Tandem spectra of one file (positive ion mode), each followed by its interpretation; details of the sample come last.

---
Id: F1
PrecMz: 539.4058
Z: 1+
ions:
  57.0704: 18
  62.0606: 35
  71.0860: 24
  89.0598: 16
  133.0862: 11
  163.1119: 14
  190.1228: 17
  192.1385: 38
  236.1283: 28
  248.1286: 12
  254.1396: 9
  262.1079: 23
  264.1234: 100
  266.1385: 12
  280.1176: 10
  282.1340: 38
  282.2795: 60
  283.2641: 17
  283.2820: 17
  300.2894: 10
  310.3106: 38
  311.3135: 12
Tentative formulas, best first: C30H55N2O6+ (92% of fragment height). If C30H55N2O6+: fragment formulas: 310.3106 C20H40NO+, 300.2894 C18H38NO2+, 283.2641 C18H35O2+, 282.2795 C18H36NO+, 282.1340 C14H20NO5+, 280.1176 C14H18NO5+, 266.1385 C14H20NO4+, 264.1234 C14H18NO4+, 262.1079 C14H16NO4+, 254.1396 C13H20NO4+, 248.1286 C14H18NO3+, 236.1283 C13H18NO3+, 192.1385 C12H18NO+, 190.1228 C12H16NO+, 163.1119 C11H15O+, 71.0860 C5H11+, 62.0606 C2H8NO+, 57.0704 C4H9+. Retention 6.7 min.

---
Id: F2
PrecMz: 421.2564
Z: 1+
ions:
  57.0705: 22  # C4H9+
  71.0860: 17  # C5H11+
  83.0494: 15  # C5H7O+
  87.0442: 7  # C4H7O2+
  89.0598: 11
  99.0442: 19  # C5H7O2+
  109.1012: 6  # C8H13+
  125.0600: 8  # C7H9O2+
  127.0391: 20  # C6H7O3+
  127.1120: 19  # C8H15O+
  133.0861: 7
  149.0237: 6  # C8H5O3+
  153.0549: 43  # C8H9O3+
  171.0654: 31  # C8H11O4+
  171.1382: 45  # C10H19O2+
  172.1416: 8
  195.1230: 6  # C8H19O5+
  208.0970: 7
  209.1176: 13  # C12H17O3+
  237.1122: 15  # C13H17O4+
  309.1313: 10  # C14H22NaO6+
  421.2564: 100  # C22H38NaO6+ (precursor)
C22H38NaO6+; most likely C22H38O6 as [M+Na]+. No structure assigned. This scan alone may not settle the call. Retention 6.4 min.

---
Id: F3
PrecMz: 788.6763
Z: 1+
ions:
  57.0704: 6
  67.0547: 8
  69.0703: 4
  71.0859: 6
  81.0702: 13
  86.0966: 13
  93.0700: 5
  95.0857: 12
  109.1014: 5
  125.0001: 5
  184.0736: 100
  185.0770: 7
Small ions: 109.1014 C8H13+, 95.0857 C7H11+, 86.0966 C5H12N+, 81.0702 C6H9+, 71.0859 C5H11+, 67.0547 C5H7+, 57.0704 C4H9+. Retention 6.7 min.

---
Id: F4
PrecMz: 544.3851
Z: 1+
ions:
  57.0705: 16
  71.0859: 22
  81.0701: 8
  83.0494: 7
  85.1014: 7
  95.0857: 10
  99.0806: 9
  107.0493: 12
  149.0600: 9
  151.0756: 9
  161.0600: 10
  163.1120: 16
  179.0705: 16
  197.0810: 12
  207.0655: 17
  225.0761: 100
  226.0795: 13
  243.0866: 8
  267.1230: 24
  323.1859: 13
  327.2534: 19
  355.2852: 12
Small ions: 163.1120 C11H15O+, 151.0756 C9H11O2+, 107.0493 C7H7O+, 99.0806 C6H11O+, 95.0857 C7H11+, 85.1014 C6H13+, 83.0494 C5H7O+, 81.0701 C6H9+, 71.0859 C5H11+, 57.0705 C4H9+. Retention 6.4 min.

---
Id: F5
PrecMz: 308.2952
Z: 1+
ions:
  55.0548: 11  # C4H7+
  57.0704: 5  # C4H9+
  67.0547: 8  # C5H7+
  69.0703: 19  # C5H9+
  72.0448: 100  # C3H6NO+
  81.0702: 16  # C6H9+
  83.0858: 13  # C6H11+
  90.9768: 9
  95.0857: 14  # C7H11+
  97.1013: 8  # C7H13+
  109.1014: 11  # C8H13+
  114.0916: 22  # C6H12NO+
  123.1170: 5  # C9H15+
  128.1072: 18  # C7H14NO+
  142.1229: 14  # C8H16NO+
  156.1386: 11  # C9H18NO+
  170.1541: 6  # C10H20NO+
  184.1698: 5  # C11H22NO+
  198.1852: 4  # C12H24NO+
  212.2012: 5  # C13H26NO+
  308.2952: 85  # C20H38NO+ (precursor)
A weak lead: FA 18:2 amide of dimethylamine, C20H37NO, [M+H]+. Retention 6.5 min.

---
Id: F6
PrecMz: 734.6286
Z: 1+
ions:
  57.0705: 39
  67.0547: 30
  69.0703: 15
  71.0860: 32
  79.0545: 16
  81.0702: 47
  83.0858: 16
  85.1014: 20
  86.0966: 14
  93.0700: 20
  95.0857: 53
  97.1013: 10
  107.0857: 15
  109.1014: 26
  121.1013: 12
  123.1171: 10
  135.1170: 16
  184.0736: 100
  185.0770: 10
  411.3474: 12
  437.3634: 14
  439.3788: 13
Small ions: 135.1170 C10H15+, 123.1171 C9H15+, 121.1013 C9H13+, 109.1014 C8H13+, 107.0857 C8H11+, 97.1013 C7H13+, 95.0857 C7H11+, 93.0700 C7H9+, 86.0966 C5H12N+, 85.1014 C6H13+, 83.0858 C6H11+, 81.0702 C6H9+, 79.0545 C6H7+, 71.0860 C5H11+, 69.0703 C5H9+, 67.0547 C5H7+, 57.0705 C4H9+. Retention 6.5 min.

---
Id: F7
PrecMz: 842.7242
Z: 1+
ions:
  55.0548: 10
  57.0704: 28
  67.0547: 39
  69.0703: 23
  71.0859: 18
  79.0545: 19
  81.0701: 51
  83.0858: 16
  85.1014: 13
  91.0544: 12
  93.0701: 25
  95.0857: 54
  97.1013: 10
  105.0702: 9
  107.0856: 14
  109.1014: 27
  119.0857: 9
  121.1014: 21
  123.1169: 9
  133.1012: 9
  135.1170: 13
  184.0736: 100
Small ions: 135.1170 C10H15+, 133.1012 C10H13+, 123.1169 C9H15+, 121.1014 C9H13+, 119.0857 C9H11+, 109.1014 C8H13+, 107.0856 C8H11+, 105.0702 C8H9+, 97.1013 C7H13+, 95.0857 C7H11+, 93.0701 C7H9+, 91.0544 C7H7+, 85.1014 C6H13+, 83.0858 C6H11+, 81.0701 C6H9+, 79.0545 C6H7+, 71.0859 C5H11+, 69.0703 C5H9+, 67.0547 C5H7+, 57.0704 C4H9+, 55.0548 C4H7+. Retention 6.7 min.

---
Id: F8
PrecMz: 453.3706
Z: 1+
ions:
  57.0704: 30  # C4H9+
  67.0546: 6  # C5H7+
  71.0860: 21  # C5H11+
  81.0702: 8  # C6H9+
  83.0858: 9  # C6H11+
  89.0599: 100
  90.0632: 10
  95.0857: 8  # C7H11+
  99.0807: 7  # C6H11O+
  109.1014: 20  # C8H13+
  123.1167: 8  # C9H15+
  133.0861: 58
  211.0607: 6
  217.1704: 10
  218.1537: 8
  218.1744: 10
  222.1131: 15
  236.1660: 6
  239.1496: 44
  240.1526: 11
  263.1754: 22
  264.1790: 8
Ion formula probably C29H50NaO2+. This ion alone may not settle the call. Retention 6.7 min.

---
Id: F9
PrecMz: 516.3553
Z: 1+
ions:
  125.0235: 33  # C6H5O3+
  149.0600: 100  # C9H9O2+
  150.0634: 12
  151.0757: 23  # C9H11O2+
  167.0705: 14  # C9H11O3+
  169.0498: 22  # C8H9O4+
  177.0550: 12  # C10H9O3+
  179.0342: 32  # C9H7O4+
  193.0498: 20  # C10H9O4+
  195.0654: 37  # C10H11O4+
  197.0811: 22  # C10H13O4+
  213.0762: 10  # C10H13O5+
  221.0448: 99  # C11H9O5+
  222.0483: 13
  223.0604: 13  # C11H11O5+
  239.0554: 69  # C11H11O6+
  241.0711: 41  # C11H13O6+
  251.1282: 22  # C14H19O4+
  295.1180: 22
  297.1340: 10
  351.1808: 43
  425.2534: 10
Ion formula probably C27H50NO8+. Retention 6.7 min.

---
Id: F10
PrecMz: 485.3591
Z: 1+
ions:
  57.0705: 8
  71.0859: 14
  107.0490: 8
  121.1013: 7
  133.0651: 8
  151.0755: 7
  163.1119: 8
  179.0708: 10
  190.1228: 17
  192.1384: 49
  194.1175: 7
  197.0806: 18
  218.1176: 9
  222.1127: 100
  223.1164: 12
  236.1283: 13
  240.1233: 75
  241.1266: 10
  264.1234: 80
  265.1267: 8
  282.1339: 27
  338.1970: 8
Tentative formulas, best first: C26H49N2O6+ (80% of fragment height). If C26H49N2O6+: peaks explained: 264.1234 C14H18NO4+, 240.1233 C12H18NO4+, 236.1283 C13H18NO3+, 222.1127 C12H16NO3+, 218.1176 C13H16NO2+, 197.0806 C10H13O4+, 194.1175 C11H16NO2+, 192.1384 C12H18NO+, 190.1228 C12H16NO+, 179.0708 C10H11O3+, 163.1119 C11H15O+, 151.0755 C9H11O2+, 133.0651 C9H9O+, 121.1013 C9H13+, 107.0490 C7H7O+, 71.0859 C5H11+, 57.0705 C4H9+. Retention 6.5 min.

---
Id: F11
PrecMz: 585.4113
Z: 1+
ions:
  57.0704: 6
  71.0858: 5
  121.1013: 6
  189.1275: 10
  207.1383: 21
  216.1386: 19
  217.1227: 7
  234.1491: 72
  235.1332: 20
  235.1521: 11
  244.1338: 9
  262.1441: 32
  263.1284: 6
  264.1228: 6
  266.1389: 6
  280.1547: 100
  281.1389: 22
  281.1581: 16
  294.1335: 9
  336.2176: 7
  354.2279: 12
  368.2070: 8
Small ions: 121.1013 C9H13+, 71.0858 C5H11+, 57.0704 C4H9+. Tentative formulas, best first: C31H57N2O8+ (91% of fragment height). Retention 6.5 min.

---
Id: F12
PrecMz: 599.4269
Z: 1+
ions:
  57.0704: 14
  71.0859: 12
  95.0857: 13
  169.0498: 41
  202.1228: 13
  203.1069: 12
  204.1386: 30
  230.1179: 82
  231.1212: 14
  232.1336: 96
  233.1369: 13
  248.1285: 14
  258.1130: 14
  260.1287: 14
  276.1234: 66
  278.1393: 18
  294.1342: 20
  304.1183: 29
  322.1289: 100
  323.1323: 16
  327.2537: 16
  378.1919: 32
Small ions: 169.0498 C8H9O4+, 95.0857 C7H11+, 71.0859 C5H11+, 57.0704 C4H9+. Retention 6.5 min.

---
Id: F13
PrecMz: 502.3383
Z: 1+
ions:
  133.0650: 18  # C9H9O+
  151.0756: 28  # C9H11O2+
  161.0599: 6  # C10H9O2+
  179.0705: 43  # C10H11O3+
  180.0738: 4
  197.0810: 100  # C10H13O4+
  198.0844: 11
  203.1067: 6  # C13H15O2+
  239.0917: 15  # C12H15O5+
  253.1437: 12  # C14H21O4+
  309.1336: 5
  313.1649: 4  # C16H25O6+
Ion formula probably C26H48NO8+. Retention 6.5 min.

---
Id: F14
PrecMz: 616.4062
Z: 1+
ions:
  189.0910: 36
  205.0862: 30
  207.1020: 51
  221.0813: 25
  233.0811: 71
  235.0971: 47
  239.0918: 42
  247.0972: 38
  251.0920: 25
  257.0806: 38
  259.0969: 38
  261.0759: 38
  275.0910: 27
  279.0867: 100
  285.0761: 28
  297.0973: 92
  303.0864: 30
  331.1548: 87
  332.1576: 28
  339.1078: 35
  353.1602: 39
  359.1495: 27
Not annotated. Retention 6.5 min.

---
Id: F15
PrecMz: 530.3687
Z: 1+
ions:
  119.0858: 100  # C9H11+
  120.0890: 5
  133.0650: 15  # C9H9O+
  135.0808: 5  # C9H11O+
  161.0600: 5  # C10H9O2+
  163.0755: 15  # C10H11O2+
  181.0497: 27  # C9H9O4+
  181.0860: 5  # C10H13O3+
  191.0708: 4  # C11H11O3+
  193.0497: 5  # C10H9O4+
  207.0654: 10  # C11H11O4+
  209.0810: 12  # C11H13O4+
  211.0604: 8  # C10H11O5+
  213.0759: 11  # C10H13O5+
  235.0604: 9  # C12H11O5+
  253.0711: 27  # C12H13O6+
  309.1335: 6
Ion formula probably C28H52NO8+. Retention 6.4 min.

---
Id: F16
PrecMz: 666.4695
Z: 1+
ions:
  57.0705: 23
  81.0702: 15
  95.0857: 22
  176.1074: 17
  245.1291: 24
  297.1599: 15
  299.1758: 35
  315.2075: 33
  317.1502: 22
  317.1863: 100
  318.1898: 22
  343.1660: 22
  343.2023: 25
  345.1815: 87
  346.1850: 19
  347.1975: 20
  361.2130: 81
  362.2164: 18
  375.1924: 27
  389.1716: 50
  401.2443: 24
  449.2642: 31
Small ions: 95.0857 C7H11+, 81.0702 C6H9+. Retention 6.6 min.

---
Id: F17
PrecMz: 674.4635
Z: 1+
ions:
  83.0494: 15  # C5H7O+
  101.0599: 7  # C5H9O2+
  107.0493: 17  # C7H7O+ hydroxybenzyl
  149.0600: 16  # C9H9O2+
  161.0811: 7  # C7H13O4+
  163.1120: 29  # C11H15O+
  219.1747: 16  # C15H23O+ (piece *Cc1cc(C(C)(C)C)c(O)c(C(C)(C)C)c1)
  267.1231: 100  # C14H19O5+
  268.1264: 14
  323.1858: 76  # C18H27O5+
  324.1891: 14
  415.1757: 16
  433.1863: 8  # C23H29O8+
  471.2386: 6
  527.3010: 5
[M+NH4]+ of C39H60O8, probably CC(C)(C)c1cc(CCC(=O)OCC(CO)(CO)COC(=O)CCc2cc(C(C)(C)C)c(O)c(C(C)(C)C)c2)cc(C(C)(C)C)c1O. Retention 6.5 min.
Structure candidates for C39H60O8 [M+NH4]+, most likely first: 0.76 CC(C)(C)c1cc(CCC(=O)OCC(CO)(CO)COC(=O)CCc2cc(C(C)(C)C)c(O)c(C(C)(C)C)c2)cc(C(C)(C)C)c1O; 0.24 other

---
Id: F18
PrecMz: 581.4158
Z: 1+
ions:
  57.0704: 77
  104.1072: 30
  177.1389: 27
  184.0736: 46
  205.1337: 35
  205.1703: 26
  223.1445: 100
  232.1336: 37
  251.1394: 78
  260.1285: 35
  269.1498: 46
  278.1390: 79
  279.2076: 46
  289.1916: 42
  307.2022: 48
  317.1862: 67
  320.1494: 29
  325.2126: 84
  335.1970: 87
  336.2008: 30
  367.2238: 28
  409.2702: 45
Small ions: 104.1072 C5H14NO+, 57.0704 C4H9+. Tentative formulas, best first: C32H57N2O7+ (92% of fragment height). Retention 6.6 min.

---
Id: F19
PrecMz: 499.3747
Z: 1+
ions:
  107.0493: 5  # C7H7O+
  163.1120: 9  # C11H15O+
  181.1225: 24  # C11H17O2+
  190.1228: 18  # C12H16NO+
  208.1335: 22  # C12H18NO2+
  218.1180: 6  # C13H16NO2+
  236.1285: 100  # C13H18NO3+
  237.1319: 14
  254.1390: 72  # C13H20NO4+
  255.1424: 10
  310.2017: 16  # C17H28NO4+
Ion formula probably C27H51N2O6+. Retention 6.6 min.

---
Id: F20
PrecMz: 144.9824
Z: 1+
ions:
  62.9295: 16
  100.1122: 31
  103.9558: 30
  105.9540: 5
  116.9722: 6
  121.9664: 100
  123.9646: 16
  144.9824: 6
Likely inorganic or metal-containing ion. Retention 6.6 min.

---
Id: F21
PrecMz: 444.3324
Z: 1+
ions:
  57.0705: 12  # C4H9+
  69.0703: 12  # C5H9+
  71.0859: 13  # C5H11+
  81.0701: 19  # C6H9+
  83.0858: 13  # C6H11+
  90.9768: 10
  95.0857: 20  # C7H11+
  97.1014: 10  # C7H13+
  107.0855: 8  # C8H11+
  109.1013: 10  # C8H13+
  121.1013: 13  # C9H13+
  123.1171: 15  # C9H15+
  125.0599: 20  # C7H9O2+
  137.1323: 8  # C10H17+
  139.0758: 12  # C8H11O2+
  153.0549: 68  # C8H9O3+
  165.0914: 11  # C10H13O2+
  167.0338: 28  # C8H7O4+
  169.0496: 14  # C8H9O4+
  171.0653: 100  # C8H11O4+
  172.0692: 8
  227.1281: 61  # C12H19O4+
C24H46NO6+; most likely C24H42O6 as [M+NH4]+. No structure assigned. Likely class: Fatty Acyls. This scan alone may not settle the call. Retention 6.6 min.
Structure candidates for C24H42O6 [M+NH4]+, most likely first: 0.13 CCCCCC=CCC(OC(C)=O)C(CCCCCCCC(=O)OCC)OC(C)=O (in silico); 0.87 other

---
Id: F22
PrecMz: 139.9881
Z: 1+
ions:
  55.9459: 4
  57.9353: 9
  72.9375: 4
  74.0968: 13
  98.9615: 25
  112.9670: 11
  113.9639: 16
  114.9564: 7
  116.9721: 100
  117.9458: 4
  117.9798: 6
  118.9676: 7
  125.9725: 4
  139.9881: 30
Likely inorganic or metal-containing ion. Retention 6.4 min.

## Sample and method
Organism: Mus musculus
Instrument: Q Exactive
Sample metadata: method: C18 positive mode DDA Q Exactive
Title: Maternal Infant Mouse Antibiotics
Keywords: antibiotics, milk
